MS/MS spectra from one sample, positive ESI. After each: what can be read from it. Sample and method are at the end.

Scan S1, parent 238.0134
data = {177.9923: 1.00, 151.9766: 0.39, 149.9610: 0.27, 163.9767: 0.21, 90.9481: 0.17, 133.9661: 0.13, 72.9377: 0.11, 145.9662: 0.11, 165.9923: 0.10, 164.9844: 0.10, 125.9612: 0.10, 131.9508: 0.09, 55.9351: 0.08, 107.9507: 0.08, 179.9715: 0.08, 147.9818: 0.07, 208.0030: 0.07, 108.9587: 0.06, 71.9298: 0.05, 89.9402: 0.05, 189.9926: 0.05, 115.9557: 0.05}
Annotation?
Likely inorganic or metal-containing ion. Estimated probability 0.80. Eluted at 336 s.

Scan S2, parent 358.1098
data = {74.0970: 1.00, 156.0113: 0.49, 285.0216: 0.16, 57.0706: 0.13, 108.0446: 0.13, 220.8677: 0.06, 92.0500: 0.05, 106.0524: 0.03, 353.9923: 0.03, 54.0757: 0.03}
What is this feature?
Fragments with one fitting formula: 108.0446 C6H6NO+, 74.0970 C4H12N+. Candidate ion formulas, none certain: C19H20NO4S+ 0.11. Eluted at 332 s.

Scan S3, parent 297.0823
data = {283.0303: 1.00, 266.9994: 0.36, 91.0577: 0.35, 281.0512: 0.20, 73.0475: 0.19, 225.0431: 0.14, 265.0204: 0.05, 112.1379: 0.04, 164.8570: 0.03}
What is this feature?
Reads as iron adduct ion (FeC10H25O4S+). Estimated probability 0.68. Eluted at 336 s.

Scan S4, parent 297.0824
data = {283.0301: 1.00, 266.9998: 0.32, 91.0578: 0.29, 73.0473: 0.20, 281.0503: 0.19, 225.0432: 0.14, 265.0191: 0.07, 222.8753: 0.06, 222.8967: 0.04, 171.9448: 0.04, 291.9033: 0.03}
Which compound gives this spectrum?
Reads as iron adduct ion (FeC10H25O4S+). Estimated probability 0.68. Eluted at 324 s.

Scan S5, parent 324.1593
data = {58.0658: (1.00, "C3H8N+"), 280.1687: 0.25, 84.0814: (0.18, "C5H10N+"), 324.1596: (0.12, "C20H22NO3+ precursor"), 207.0803: (0.12, "C15H11O+"), 234.1277: (0.06, "C17H16N+"), 235.1113: (0.04, "C17H15O+"), 217.1009: 0.04, 303.3348: 0.03, 86.0969: 0.03, 286.9308: 0.03, 301.0598: 0.02, 302.7447: 0.02}
Best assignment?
C20H22NO3+; most likely C20H21NO3 as [M+H]+. No structure assigned. Estimated probability 0.76. Eluted at 338 s.
Ranked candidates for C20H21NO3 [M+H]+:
CN(C)CCC=C1c2ccccc2COc2ccc(C(=O)O)cc21, p=0.40
other, p=0.60

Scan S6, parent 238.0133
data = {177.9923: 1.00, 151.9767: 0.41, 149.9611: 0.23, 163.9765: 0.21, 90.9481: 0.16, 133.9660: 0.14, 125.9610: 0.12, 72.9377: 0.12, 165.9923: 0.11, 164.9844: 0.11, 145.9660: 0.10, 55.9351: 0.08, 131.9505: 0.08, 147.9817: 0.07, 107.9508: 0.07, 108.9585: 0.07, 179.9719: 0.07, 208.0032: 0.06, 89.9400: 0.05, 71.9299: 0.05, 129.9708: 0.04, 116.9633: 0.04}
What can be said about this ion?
Likely inorganic or metal-containing ion. Estimated probability 0.80. Eluted at 330 s.

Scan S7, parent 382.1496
data = {292.1177: (1.00, "C15H18NO5+"), 222.1121: (0.80, "C12H16NO3+"), 204.1016: (0.59, "C12H14NO2+"), 176.1072: (0.58, "C11H14NO+"), 338.1595: (0.53, "C17H24NO6+"), 382.1499: (0.30, "C18H24NO8+ precursor"), 364.1389: (0.29, "C18H22NO7+"), 194.0805: (0.28, "C10H12NO3+"), 228.1012: 0.16, 256.0959: 0.15, 350.1212: 0.14, 320.1470: 0.13, 232.0976: (0.13, "C13H14NO3+"), 250.1072: (0.12, "C13H16NO4+"), 218.1165: 0.10, 246.1113: 0.10, 175.0988: 0.09, 212.1065: (0.09, "C14H14NO+"), 188.1062: 0.08, 274.1071: (0.08, "C15H16NO4+"), 303.3091: 0.06, 134.0724: 0.06}
Best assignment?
C18H24NO8+; most likely C18H23NO8 as [M+H]+. No structure assigned. Estimated probability 0.85. Eluted at 337 s.

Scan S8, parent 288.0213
data = {157.0148: 1.00, 156.0115: (0.78, "C6H6NO2S+"), 108.0446: (0.54, "C6H6NO+"), 109.0481: 0.53, 93.0533: 0.26, 220.8419: 0.19, 92.0499: (0.18, "C6H6N+"), 111.0638: 0.11, 288.0201: (0.09, "C10H11ClN3O3S+ precursor"), 159.0103: 0.09, 68.0502: (0.07, "C4H6N+"), 158.0064: 0.07, 217.2046: 0.06, 190.1603: 0.06, 77.0003: 0.06, 82.9355: (0.05, "ClOS+"), 214.8899: 0.05}
Identity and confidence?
Ion formula C10H11ClN3O3S+; adduct and structure open. Estimated probability 0.94. Eluted at 338 s.

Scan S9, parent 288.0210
data = {157.0148: 1.00, 156.0114: (0.78, "C6H6NO2S+"), 109.0481: 0.53, 108.0447: (0.49, "C6H6NO+"), 93.0532: 0.21, 92.0499: (0.19, "C6H6N+"), 159.0102: (0.13, "C4H5N3O2S+•"), 68.0501: (0.12, "C4H6N+"), 158.0067: 0.10, 288.0203: (0.10, "C10H11ClN3O3S+ precursor"), 132.0138: 0.06, 69.0534: 0.05, 110.0603: (0.05, "C6H8NO+"), 111.0638: 0.05, 133.0181: 0.02, 66.0425: 0.02, 65.0392: 0.02}
Which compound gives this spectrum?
Ion formula C10H11ClN3O3S+; adduct and structure open. Estimated probability 0.92. Eluted at 332 s.

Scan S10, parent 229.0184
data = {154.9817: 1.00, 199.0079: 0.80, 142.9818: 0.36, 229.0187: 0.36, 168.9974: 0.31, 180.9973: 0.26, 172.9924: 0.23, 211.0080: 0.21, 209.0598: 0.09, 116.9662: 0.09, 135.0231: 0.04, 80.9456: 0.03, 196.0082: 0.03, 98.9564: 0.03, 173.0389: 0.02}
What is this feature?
Losses from the precursor: H2O to 211.0080, CH2O to 199.0079, C2H4O2 to 168.9974. Eluted at 335 s.

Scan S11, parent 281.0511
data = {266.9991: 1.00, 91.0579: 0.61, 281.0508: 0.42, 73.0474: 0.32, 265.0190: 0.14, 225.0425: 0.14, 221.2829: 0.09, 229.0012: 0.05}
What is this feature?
Likely siloxane background ion. Estimated probability 0.95. Eluted at 336 s.

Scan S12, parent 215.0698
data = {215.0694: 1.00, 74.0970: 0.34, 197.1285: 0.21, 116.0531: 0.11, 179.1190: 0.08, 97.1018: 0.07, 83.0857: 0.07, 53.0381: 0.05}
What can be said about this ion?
Fragments with one fitting formula: 74.0970 C4H12N+. Eluted at 339 s.

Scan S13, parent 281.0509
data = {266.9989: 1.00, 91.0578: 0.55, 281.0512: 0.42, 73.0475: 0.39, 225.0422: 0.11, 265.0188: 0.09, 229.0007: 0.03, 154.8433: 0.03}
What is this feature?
Likely siloxane background ion. Estimated probability 0.95. Eluted at 330 s.

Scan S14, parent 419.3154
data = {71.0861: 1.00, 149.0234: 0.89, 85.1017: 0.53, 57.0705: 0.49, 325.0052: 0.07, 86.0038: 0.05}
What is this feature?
Candidate ion formulas, none certain: C26H43O4+ 0.83. If right, neutral C26H42O4, [M+H]+. Under C26H43O4+: peaks explained: 149.0234 C8H5O3+, 85.1017 C6H13+, 71.0861 C5H11+, 57.0705 C4H9+. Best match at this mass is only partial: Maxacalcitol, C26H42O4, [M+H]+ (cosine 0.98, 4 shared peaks). Eluted at 339 s.

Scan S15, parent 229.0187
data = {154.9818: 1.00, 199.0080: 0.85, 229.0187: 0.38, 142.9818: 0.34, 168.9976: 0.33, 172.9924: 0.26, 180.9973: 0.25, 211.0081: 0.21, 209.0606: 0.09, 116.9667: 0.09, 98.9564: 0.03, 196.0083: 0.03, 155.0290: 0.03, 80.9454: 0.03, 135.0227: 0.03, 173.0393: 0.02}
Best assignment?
Losses from the precursor: H2O to 211.0081, CH2O to 199.0080, C2H4O2 to 168.9976. Eluted at 324 s.

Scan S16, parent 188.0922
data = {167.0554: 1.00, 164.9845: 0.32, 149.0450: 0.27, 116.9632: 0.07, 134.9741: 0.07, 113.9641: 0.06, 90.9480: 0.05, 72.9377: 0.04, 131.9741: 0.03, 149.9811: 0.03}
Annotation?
Likely siloxane background ion. Estimated probability 0.95. Eluted at 339 s.

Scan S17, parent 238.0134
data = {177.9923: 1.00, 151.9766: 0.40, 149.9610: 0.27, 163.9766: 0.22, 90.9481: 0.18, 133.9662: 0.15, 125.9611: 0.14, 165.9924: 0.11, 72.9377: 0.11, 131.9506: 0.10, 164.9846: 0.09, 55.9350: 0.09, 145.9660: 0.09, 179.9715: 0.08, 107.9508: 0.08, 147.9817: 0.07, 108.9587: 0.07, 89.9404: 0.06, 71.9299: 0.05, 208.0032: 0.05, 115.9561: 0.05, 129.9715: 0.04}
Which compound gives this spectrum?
Likely inorganic or metal-containing ion. Estimated probability 0.80. Eluted at 325 s.

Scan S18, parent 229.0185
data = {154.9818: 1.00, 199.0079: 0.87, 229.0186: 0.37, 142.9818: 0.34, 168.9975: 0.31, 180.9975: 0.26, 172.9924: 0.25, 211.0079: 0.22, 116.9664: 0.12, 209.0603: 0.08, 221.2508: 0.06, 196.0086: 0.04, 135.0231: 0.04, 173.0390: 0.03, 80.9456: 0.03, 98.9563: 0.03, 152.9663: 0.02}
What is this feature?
Losses from the precursor: H2O to 211.0079, CH2O to 199.0079, C2H4O2 to 168.9975. Eluted at 329 s.

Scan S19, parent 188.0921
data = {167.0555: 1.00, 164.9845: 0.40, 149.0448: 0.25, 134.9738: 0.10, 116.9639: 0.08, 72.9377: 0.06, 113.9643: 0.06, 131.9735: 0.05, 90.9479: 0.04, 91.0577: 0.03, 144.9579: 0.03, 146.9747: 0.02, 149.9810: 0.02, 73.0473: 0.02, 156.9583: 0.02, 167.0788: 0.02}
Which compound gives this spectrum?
Likely siloxane background ion. Estimated probability 0.95. Eluted at 323 s.

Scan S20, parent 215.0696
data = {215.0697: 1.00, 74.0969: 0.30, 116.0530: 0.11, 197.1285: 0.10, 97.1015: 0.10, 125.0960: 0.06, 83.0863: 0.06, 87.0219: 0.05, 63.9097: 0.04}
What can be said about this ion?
Fragments with one fitting formula: 74.0969 C4H12N+. Eluted at 334 s.

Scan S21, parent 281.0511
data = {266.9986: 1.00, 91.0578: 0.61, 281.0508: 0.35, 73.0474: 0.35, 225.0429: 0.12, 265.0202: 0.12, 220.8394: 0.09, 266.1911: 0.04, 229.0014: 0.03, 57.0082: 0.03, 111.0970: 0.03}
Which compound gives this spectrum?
Likely siloxane background ion. Estimated probability 0.95. Eluted at 325 s.

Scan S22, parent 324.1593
data = {58.0658: (1.00, "C3H8N+"), 306.1489: (0.39, "C20H20NO2+"), 165.0547: (0.26, "C9H9O3+"), 154.0869: (0.19, "C8H12NO2+"), 138.0913: (0.13, "C8H12NO+"), 126.0913: (0.12, "C7H12NO+"), 217.1017: (0.09, "C17H13+"), 137.0603: (0.08, "C8H9O2+"), 245.0970: (0.06, "C18H13O+"), 324.1565: (0.06, "C20H22NO3+ precursor"), 123.0085: 0.05, 151.0128: 0.05, 119.9772: 0.04, 144.1770: 0.04}
Annotation?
Ion formula probably C20H22NO3+. Estimated probability 0.77. Eluted at 320 s.
Ranked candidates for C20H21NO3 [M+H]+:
CN(C)CCC=C1c2ccccc2COc2ccc(C(=O)O)cc21, p=0.16
N-Monodemethylolopatadine, CNCCC=C1c2ccccc2COc2ccc(CC(=O)O)cc21, p=0.05
other, p=0.79

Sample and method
MS platform: Q Exactive HF
Preparation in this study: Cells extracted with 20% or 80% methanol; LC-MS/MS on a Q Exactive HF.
Run type: pooled QC
Project: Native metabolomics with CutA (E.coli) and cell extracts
Tags: Native metabolomics, CutA
MassIVE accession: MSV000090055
